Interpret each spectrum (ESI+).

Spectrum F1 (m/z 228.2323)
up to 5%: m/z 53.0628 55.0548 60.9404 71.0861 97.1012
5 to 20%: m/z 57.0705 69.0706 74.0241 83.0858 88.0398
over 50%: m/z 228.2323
Composition C14H30NO+; not identified further. Elutes at 5.7 min.
Peak assignments: m/z 55.0548 C4H7+ | m/z 57.0705 C4H9+ | m/z 69.0706 C5H9+ | m/z 71.0861 C5H11+ | m/z 83.0858 C6H11+ | m/z 97.1012 C7H13+ | m/z 228.2323 precursor

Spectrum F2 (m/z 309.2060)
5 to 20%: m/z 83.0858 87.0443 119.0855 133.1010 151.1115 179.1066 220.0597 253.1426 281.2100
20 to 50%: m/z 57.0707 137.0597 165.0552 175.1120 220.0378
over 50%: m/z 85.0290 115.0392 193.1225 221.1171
C18H29O4+; most likely C18H28O4 as [M+H]+. No structure assigned. Elutes at 5.7 min.
Peak assignments: m/z 57.0707 C4H9+ | m/z 83.0858 C6H11+ | m/z 85.0290 C4H5O2+ | m/z 87.0443 C4H7O2+ | m/z 115.0392 C5H7O3+ | m/z 119.0855 C9H11+ | m/z 133.1010 C10H13+ | m/z 137.0597 C8H9O2+ | m/z 151.1115 C10H15O+ | m/z 165.0552 C9H9O3+ | m/z 175.1120 C12H15O+ | m/z 179.1066 C11H15O2+ | m/z 193.1225 C12H17O2+ | m/z 221.1171 C13H17O3+ (C5H12O lost)

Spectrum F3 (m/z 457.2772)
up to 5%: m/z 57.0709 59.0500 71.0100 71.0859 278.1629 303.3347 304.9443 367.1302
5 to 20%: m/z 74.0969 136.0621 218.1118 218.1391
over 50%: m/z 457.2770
Composition C22H42NaO8+; not identified further. This ion alone may not settle the call. Elutes at 5.7 min.

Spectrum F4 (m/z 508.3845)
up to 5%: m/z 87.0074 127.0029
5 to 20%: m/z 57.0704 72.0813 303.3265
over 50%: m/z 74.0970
By mass alone: 74.0970 C4H12N+, 72.0813 C4H10N+, 57.0704 C4H9+. Formula candidates: C26H54NO8+ 0.84. Elutes at 5.7 min.

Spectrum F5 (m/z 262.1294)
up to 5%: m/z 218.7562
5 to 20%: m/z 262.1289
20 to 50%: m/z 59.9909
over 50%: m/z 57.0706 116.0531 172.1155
C12H24NOS2+; most likely C12H23NOS2 as [M+H]+. No structure assigned. Elutes at 5.8 min.
Peak assignments: m/z 57.0706 C4H9+ | m/z 59.9909 CH2NS+ | m/z 116.0531 C5H10NS+ | m/z 172.1155 C9H18NS+ (C3H6OS lost) | m/z 262.1289 precursor
Possible structures for C12H23NOS2 [M+H]+ (probability): CCCCN(CCCC)C(=S)SCC(C)=O (in silico), p=0.15 | CCCCN(CCCC)C(=S)SCC1CO1 (in silico), p=0.03 | none of these, p=0.82

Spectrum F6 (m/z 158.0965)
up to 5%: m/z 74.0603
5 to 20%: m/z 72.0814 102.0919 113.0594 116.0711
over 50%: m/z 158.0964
Tentative composition C11H12N+. May be an in-source fragment. Elutes at 5.8 min.

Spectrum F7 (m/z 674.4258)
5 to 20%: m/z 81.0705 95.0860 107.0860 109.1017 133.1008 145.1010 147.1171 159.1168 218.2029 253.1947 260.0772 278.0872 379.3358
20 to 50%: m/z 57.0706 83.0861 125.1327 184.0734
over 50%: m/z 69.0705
By mass alone: 147.1171 C11H15+, 125.1327 C9H17+, 109.1017 C8H13+, 107.0860 C8H11+, 95.0860 C7H11+, 83.0861 C6H11+, 81.0705 C6H9+, 69.0705 C5H9+. Elutes at 5.8 min.

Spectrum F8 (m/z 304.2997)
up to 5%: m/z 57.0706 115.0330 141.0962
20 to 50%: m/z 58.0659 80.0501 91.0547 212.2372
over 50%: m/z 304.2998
[M]+ of C21H38N; a weak lead is Benzododecinium, CCCCCCCCCCCC[N+](C)(C)Cc1ccccc1 or something close to it. Elutes at 5.8 min.
Peak assignments: m/z 57.0706 C4H9+ | m/z 58.0659 C3H8N+ | m/z 80.0501 C5H6N+ | m/z 91.0547 C7H7+ | m/z 212.2372 C14H30N+ (C7H8 lost) | m/z 304.2998 precursor
Possible structures for C21H38N [M]+ (probability): Benzododecinium, CCCCCCCCCCCC[N+](C)(C)Cc1ccccc1, p=0.69 | Cetylpyridinium, CCCCCCCCCCCCCCCC[n+]1ccccc1, p=0.06 | none of these, p=0.25

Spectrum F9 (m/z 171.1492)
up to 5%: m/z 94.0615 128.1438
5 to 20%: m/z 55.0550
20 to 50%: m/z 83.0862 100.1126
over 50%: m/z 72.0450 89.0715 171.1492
C9H19N2O+; most likely C9H18N2O as [M+H]+. No structure assigned. Elutes at 5.8 min.
Peak assignments: m/z 55.0550 C4H7+ | m/z 72.0450 C3H6NO+ (C6H13N lost) | m/z 83.0862 C6H11+ (C3H8N2O lost) | m/z 89.0715 C3H9N2O+ (C6H10 lost) | m/z 100.1126 C6H14N+ (C3H5NO lost) | m/z 171.1492 precursor
Possible structures for C9H18N2O [M+H]+ (probability): 3-Cyclohexyl-1,1-dimethylurea, CN(C)C(=O)NC1CCCCC1, p=0.28 | none of these, p=0.72

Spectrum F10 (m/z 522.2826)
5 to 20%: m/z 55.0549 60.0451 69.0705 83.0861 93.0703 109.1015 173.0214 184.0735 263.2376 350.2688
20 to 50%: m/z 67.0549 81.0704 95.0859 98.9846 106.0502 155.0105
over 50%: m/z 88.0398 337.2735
Tentatively the lipid LPS 18:2 (C24H44NO9P, [M+H]+). Elutes at 5.8 min.
Peak assignments: m/z 55.0549 C4H7+ | m/z 60.0451 C2H6NO+ | m/z 67.0549 C5H7+ | m/z 69.0705 C5H9+ | m/z 81.0704 C6H9+ | m/z 83.0861 C6H11+ | m/z 88.0398 C3H6NO2+ | m/z 93.0703 C7H9+ | m/z 95.0859 C7H11+ | m/z 98.9846 H4O4P+ | m/z 106.0502 C3H8NO3+ | m/z 109.1015 C8H13+ | m/z 155.0105 C3H8O5P+ | m/z 173.0214 C3H10O6P+ | m/z 184.0735 C5H15NO4P+ | m/z 263.2376 C18H31O+

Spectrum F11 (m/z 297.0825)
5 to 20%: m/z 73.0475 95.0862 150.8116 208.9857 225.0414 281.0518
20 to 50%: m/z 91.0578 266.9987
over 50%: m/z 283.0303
Reads as iron adduct ion (FeC10H25O4S+). Elutes at 5.8 min.

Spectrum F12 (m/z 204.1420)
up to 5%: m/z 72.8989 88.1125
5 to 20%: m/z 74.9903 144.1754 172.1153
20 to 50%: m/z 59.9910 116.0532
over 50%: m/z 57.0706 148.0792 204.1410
[M+H]+ of C10H21NOS; best candidate, uncertain: O-methyl N,N-dibutylcarbamothioate, CCCCN(CCCC)C(=S)OC. Class: Organonitrogen compounds. Elutes at 5.9 min.
Peak assignments: m/z 57.0706 C4H9+ | m/z 59.9910 CH2NS+ | m/z 74.9903 C2H3OS+ | m/z 88.1125 C5H14N+ | m/z 116.0532 C5H10NS+ (C5H12O lost) | m/z 144.1754 C9H22N+ (COS lost) | m/z 148.0792 C6H14NOS+ (C4H8 lost) | m/z 172.1153 C9H18NS+ (CH4O lost) | m/z 204.1410 precursor
Possible structures for C10H21NOS [M+H]+ (probability): O-methyl N,N-dibutylcarbamothioate, CCCCN(CCCC)C(=S)OC, p=0.70 | none of these, p=0.30

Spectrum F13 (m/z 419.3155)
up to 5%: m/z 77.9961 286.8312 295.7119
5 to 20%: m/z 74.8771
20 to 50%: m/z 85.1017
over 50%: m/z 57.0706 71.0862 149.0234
C26H43O4+; most likely C26H42O4 as [M+H]+. No structure assigned. Class: Benzene and substituted derivatives. Elutes at 5.9 min.
Peak assignments: m/z 57.0706 C4H9+ | m/z 71.0862 C5H11+ | m/z 85.1017 C6H13+ | m/z 149.0234 C8H5O3+
Possible structures for C26H42O4 [M+H]+ (probability): Diisononyl phthalate, CC(C)CCCCCCOC(=O)c1ccccc1C(=O)OCCCCCCC(C)C, p=0.30 | Bis(3,5,5-trimethylhexyl) phthalate, CC(CCOC(=O)c1ccccc1C(=O)OCCC(C)CC(C)(C)C)CC(C)(C)C, p=0.05 | bis(2,4-dimethylheptyl) benzene-1,2-dicarboxylate, CCCC(C)CC(C)COC(=O)c1ccccc1C(=O)OCC(C)CC(C)CCC, p=0.03 | none of these, p=0.62

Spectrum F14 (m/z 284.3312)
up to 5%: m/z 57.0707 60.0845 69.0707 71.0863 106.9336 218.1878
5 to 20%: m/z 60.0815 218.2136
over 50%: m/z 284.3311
Composition C19H42N+; not identified further. Class: Organonitrogen compounds. Elutes at 5.9 min.
Peak assignments: m/z 57.0707 C4H9+ | m/z 60.0815 C3H10N+ | m/z 69.0707 C5H9+ | m/z 71.0863 C5H11+ | m/z 284.3311 precursor

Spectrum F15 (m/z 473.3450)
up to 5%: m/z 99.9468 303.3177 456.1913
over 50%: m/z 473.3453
Composition C24H50NaO7+; not identified further. This ion alone may not settle the call. Elutes at 5.9 min.

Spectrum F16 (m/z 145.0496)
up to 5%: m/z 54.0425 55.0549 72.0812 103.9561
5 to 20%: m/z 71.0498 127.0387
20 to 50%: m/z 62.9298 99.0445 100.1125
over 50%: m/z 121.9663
Composition C6H9O4+; not identified further. May be an in-source fragment. Much of the strong signal is not assigned to this ion. Elutes at 5.9 min.

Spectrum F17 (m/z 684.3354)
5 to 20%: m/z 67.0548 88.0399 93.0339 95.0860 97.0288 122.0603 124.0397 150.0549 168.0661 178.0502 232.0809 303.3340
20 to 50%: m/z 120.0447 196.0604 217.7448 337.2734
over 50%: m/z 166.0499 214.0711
By mass alone: 168.0661 C8H10NO3+, 166.0499 C8H8NO3+, 124.0397 C6H6NO2+, 122.0603 C7H8NO+, 97.0288 C5H5O2+, 95.0860 C7H11+, 93.0339 C6H5O+, 88.0399 C3H6NO2+, 67.0548 C5H7+. Elutes at 5.9 min.

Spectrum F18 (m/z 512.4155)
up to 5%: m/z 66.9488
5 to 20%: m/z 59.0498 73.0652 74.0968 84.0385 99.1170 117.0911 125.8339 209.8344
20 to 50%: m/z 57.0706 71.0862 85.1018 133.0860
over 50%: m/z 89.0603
[M+NH4]+ of C26H54O8; a weak lead is Dodecylheptaglycol, CCCCCCCCCCCCOCCOCCOCCOCCOCCOCCOCCO or something close to it. Class: Organooxygen compounds. Elutes at 5.9 min.
Peak assignments: m/z 57.0706 C4H9+ | m/z 59.0498 C3H7O+ | m/z 71.0862 C5H11+ | m/z 73.0652 C4H9O+ | m/z 85.1018 C6H13+ | m/z 89.0603 C4H9O2+ | m/z 99.1170 C7H15+ | m/z 117.0911 C6H13O2+ | m/z 133.0860 C6H13O3+
Possible structures for C26H54O8 [M+NH4]+ (probability): Dodecylheptaglycol, CCCCCCCCCCCCOCCOCCOCCOCCOCCOCCOCCO, p=0.51 | none of these, p=0.49

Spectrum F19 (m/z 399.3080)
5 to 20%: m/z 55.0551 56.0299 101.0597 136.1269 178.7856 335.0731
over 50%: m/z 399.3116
Composition C21H44NaO5+; not identified further. This ion alone may not settle the call. Elutes at 5.9 min.

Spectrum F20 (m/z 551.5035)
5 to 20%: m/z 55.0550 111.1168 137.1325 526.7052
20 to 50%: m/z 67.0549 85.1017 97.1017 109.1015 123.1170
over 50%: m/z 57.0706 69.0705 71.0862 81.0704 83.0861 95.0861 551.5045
Tentative composition C35H67O4+. Elutes at 6.0 min.
Peak assignments: m/z 55.0550 C4H7+ | m/z 57.0706 C4H9+ | m/z 67.0549 C5H7+ | m/z 69.0705 C5H9+ | m/z 71.0862 C5H11+ | m/z 81.0704 C6H9+ | m/z 83.0861 C6H11+ | m/z 85.1017 C6H13+ | m/z 95.0861 C7H11+ | m/z 97.1017 C7H13+ | m/z 109.1015 C8H13+ | m/z 111.1168 C8H15+ | m/z 123.1170 C9H15+ | m/z 137.1325 C10H17+ | m/z 551.5045 precursor

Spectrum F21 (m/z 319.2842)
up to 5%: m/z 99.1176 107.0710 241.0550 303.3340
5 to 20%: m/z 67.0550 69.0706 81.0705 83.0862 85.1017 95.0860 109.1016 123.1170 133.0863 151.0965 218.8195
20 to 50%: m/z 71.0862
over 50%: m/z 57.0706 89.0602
Likely Triethylene Glycol Monododecyl Ether, CCCCCCCCCCCCOCCOCCOCCO or a close isomer (C18H38O4, [M+H]+). Class: Organooxygen compounds. Elutes at 6.0 min.
Peak assignments: m/z 57.0706 C4H9+ | m/z 67.0550 C5H7+ | m/z 69.0706 C5H9+ | m/z 71.0862 C5H11+ | m/z 81.0705 C6H9+ | m/z 83.0862 C6H11+ | m/z 85.1017 C6H13+ | m/z 95.0860 C7H11+ | m/z 107.0710 C4H11O3+ | m/z 109.1016 C8H13+ | m/z 123.1170 C9H15+ | m/z 151.0965 C6H15O4+
Possible structures for C18H38O4 [M+H]+ (probability): Triethylene Glycol Monododecyl Ether, CCCCCCCCCCCCOCCOCCOCCO, p=0.74 | none of these, p=0.26

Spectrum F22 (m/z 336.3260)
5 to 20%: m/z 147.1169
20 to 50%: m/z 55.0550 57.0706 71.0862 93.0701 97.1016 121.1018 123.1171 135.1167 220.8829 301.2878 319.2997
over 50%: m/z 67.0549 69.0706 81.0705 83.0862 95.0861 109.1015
Tentatively the lipid FA 22:2 amide (C22H41NO, [M+H]+). Elutes at 6.0 min.
Peak assignments: m/z 55.0550 C4H7+ | m/z 57.0706 C4H9+ | m/z 67.0549 C5H7+ | m/z 69.0706 C5H9+ | m/z 71.0862 C5H11+ | m/z 81.0705 C6H9+ | m/z 83.0862 C6H11+ | m/z 93.0701 C7H9+ | m/z 95.0861 C7H11+ | m/z 97.1016 C7H13+ | m/z 109.1015 C8H13+ | m/z 121.1018 C9H13+ | m/z 123.1171 C9H15+ | m/z 135.1167 C10H15+ | m/z 147.1169 C11H15+ | m/z 319.2997 C22H39O+ (NH3 lost)

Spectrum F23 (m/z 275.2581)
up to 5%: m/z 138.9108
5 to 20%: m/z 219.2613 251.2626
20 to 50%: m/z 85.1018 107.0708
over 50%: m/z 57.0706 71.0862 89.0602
Likely 2-(2-dodecoxyethoxy)ethanol, CCCCCCCCCCCCOCCOCCO or a close isomer (C16H34O3, [M+H]+). Class: Organooxygen compounds. Elutes at 6.0 min.
Peak assignments: m/z 57.0706 C4H9+ | m/z 71.0862 C5H11+ | m/z 85.1018 C6H13+ | m/z 107.0708 C4H11O3+
Possible structures for C16H34O3 [M+H]+ (probability): 2-(2-dodecoxyethoxy)ethanol, CCCCCCCCCCCCOCCOCCO, p=0.76 | none of these, p=0.24

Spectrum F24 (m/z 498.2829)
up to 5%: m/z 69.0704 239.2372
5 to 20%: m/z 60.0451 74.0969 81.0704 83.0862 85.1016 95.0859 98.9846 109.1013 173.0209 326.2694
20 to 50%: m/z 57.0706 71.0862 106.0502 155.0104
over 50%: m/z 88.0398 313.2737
Composition C22H45NO9P+; not identified further. Class: Glycerophospholipids. Elutes at 6.0 min.
Peak assignments: m/z 57.0706 C4H9+ | m/z 60.0451 C2H6NO+ | m/z 69.0704 C5H9+ | m/z 71.0862 C5H11+ | m/z 74.0969 C4H12N+ | m/z 81.0704 C6H9+ | m/z 83.0862 C6H11+ | m/z 85.1016 C6H13+ | m/z 88.0398 C3H6NO2+ | m/z 95.0859 C7H11+ | m/z 98.9846 H4O4P+ | m/z 106.0502 C3H8NO3+ | m/z 109.1013 C8H13+ | m/z 155.0104 C3H8O5P+ | m/z 173.0209 C3H10O6P+ | m/z 239.2372 C16H31O+ | m/z 326.2694 C19H36NO3+

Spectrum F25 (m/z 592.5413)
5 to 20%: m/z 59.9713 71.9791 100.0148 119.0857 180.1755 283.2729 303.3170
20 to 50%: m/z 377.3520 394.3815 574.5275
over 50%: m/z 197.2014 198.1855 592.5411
[M+H]+ of C36H69N3O3; best candidate, uncertain: 1,14,27-triazacyclononatriacontane-2,15,28-trione, O=C1CCCCCCCCCCCNC(=O)CCCCCCCCCCCNC(=O)CCCCCCCCCCCN1. Elutes at 6.0 min.
Peak assignments: m/z 119.0857 C9H11+ | m/z 180.1755 C12H22N+ | m/z 197.2014 C12H25N2+ | m/z 198.1855 C12H24NO+ | m/z 592.5411 precursor
Possible structures for C36H69N3O3 [M+H]+ (probability): 1,14,27-triazacyclononatriacontane-2,15,28-trione, O=C1CCCCCCCCCCCNC(=O)CCCCCCCCCCCNC(=O)CCCCCCCCCCCN1, p=0.52 | none of these, p=0.48

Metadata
Listed for the study as a whole: Botrytis cinerea, Bacillus subtilis
Mass spectrometer: Q Exactive HF
Preparation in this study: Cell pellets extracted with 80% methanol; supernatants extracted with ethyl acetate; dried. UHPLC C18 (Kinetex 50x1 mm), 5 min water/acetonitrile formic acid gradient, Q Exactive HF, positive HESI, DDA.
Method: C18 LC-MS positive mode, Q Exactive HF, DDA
Study: Botrytis-Bacillus - Interaction
MassIVE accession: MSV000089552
